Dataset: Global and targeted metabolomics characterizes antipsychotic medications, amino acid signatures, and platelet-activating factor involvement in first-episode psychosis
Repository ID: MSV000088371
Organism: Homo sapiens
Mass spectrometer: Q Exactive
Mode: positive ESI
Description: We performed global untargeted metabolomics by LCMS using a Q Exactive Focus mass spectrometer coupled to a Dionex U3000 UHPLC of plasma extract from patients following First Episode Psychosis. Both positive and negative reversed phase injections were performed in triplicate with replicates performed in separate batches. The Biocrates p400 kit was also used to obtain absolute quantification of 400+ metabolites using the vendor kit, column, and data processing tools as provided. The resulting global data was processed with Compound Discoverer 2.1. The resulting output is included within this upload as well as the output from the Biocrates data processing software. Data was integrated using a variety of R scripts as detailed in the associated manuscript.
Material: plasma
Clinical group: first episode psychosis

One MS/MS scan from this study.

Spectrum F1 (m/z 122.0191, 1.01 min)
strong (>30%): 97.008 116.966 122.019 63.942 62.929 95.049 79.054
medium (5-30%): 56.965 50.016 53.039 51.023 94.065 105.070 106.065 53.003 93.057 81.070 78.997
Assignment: Likely magnesium adduct ion: MgC3H7O2Na+. This scan alone may not settle the call.
